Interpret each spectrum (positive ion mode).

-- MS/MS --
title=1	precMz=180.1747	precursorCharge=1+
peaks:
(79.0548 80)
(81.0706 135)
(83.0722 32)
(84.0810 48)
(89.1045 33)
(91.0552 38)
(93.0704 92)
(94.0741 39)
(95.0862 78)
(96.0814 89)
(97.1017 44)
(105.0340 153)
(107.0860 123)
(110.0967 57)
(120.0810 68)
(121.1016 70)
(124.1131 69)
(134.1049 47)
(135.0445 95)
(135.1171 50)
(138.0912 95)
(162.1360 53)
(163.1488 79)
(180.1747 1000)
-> Composition C12H22N+; not identified further. May be an in-source fragment. Eluted at 7.4 min.
Peaks: 79.0548 = C6H7+ loss of C6H15N; 81.0706 = C6H9+ loss of C6H13N; 84.0810 = C5H10N+ loss of C7H12; 91.0552 = C7H7+ loss of C5H15N; 93.0704 = C7H9+ loss of C5H13N; 95.0862 = C7H11+ loss of C5H11N; 96.0814 = C6H10N+ loss of C6H12; 97.1017 = C7H13+ loss of C5H9N; 107.0860 = C8H11+ loss of C4H11N; 110.0967 = C7H12N+ loss of C5H10; 121.1016 = C9H13+ loss of C3H9N; 124.1131 = C8H14N+ loss of C4H8; 135.1171 = C10H15+ loss of C2H7N; 163.1488 = C12H19+ loss of NH3; 180.1747 = precursor

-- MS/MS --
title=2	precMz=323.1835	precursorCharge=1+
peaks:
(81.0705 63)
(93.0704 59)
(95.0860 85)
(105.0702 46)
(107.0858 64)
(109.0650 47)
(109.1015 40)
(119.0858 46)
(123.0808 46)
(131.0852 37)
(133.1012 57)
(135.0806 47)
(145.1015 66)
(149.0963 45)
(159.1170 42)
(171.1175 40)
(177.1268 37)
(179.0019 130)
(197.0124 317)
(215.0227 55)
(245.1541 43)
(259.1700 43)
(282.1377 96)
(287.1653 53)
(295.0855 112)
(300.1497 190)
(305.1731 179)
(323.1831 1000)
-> Mass differences fit H2O to 305.1731, C6H10O4 to 177.1268. By mass alone: 171.1175 C13H15+, 159.1170 C12H15+, 145.1015 C11H13+, 135.0806 C9H11O+, 133.1012 C10H13+, 123.0808 C8H11O+, 119.0858 C9H11+, 109.1015 C8H13+, 109.0650 C7H9O+, 107.0858 C8H11+, 105.0702 C8H9+, 95.0860 C7H11+, 93.0704 C7H9+, 81.0705 C6H9+. Eluted at 7.4 min.

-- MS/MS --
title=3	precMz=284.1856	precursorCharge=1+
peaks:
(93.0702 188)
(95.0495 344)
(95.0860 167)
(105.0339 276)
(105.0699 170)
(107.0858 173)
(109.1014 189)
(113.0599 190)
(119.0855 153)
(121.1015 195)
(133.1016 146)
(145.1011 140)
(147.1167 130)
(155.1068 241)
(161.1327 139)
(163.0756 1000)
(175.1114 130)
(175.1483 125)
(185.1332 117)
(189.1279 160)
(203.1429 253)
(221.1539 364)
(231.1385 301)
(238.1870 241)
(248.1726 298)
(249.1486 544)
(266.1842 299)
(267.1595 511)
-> Ion C15H26NO4+, likely [M+NH4]+ of C15H22O4; structure open. Eluted at 7.5 min.
Peaks: 93.0702 = C7H9+ loss of C8H17NO4; 95.0495 = C6H7O+ loss of C9H19NO3; 95.0860 = C7H11+ loss of C8H15NO4; 105.0339 = C7H5O+ loss of C8H21NO3; 105.0699 = C8H9+ loss of C7H17NO4; 107.0858 = C8H11+ loss of C7H15NO4; 109.1014 = C8H13+ loss of C7H13NO4; 113.0599 = C6H9O2+ loss of C9H17NO2; 119.0855 = C9H11+ loss of C6H15NO4; 121.1015 = C9H13+ loss of C6H13NO4; 133.1016 = C10H13+ loss of C5H13NO4; 145.1011 = C11H13+ loss of C4H13NO4; 147.1167 = C11H15+ loss of C4H11NO4; 155.1068 = C9H15O2+ loss of C6H11NO2; 161.1327 = C12H17+ loss of C3H9NO4; 175.1114 = C12H15O+ loss of C3H11NO3; 175.1483 = C13H19+ loss of C2H7NO4; 185.1332 = C14H17+ loss of CH9NO4; 189.1279 = C13H17O+ loss of C2H9NO3; 203.1429 = C14H19O+ loss of CH7NO3; 221.1539 = C14H21O2+ loss of CH5NO2; 231.1385 = C15H19O2+ loss of 2 H2O + NH3; 249.1486 = C15H21O3+ loss of H2O + NH3; 267.1595 = C15H23O4+ loss of NH3

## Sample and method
Source given for the study: environmental samples
Instrument: Q Exactive
Preparation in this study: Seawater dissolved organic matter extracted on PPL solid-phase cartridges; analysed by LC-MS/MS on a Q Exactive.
Run details: setting: coastal survey (MBHUI); extract: PPL solid phase extraction; material: seawater dissolved organic matter (PPL extract)
Data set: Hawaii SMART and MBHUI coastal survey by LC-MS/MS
Keywords: DOM, Hawaii, Non-targeted LC-MS/MS
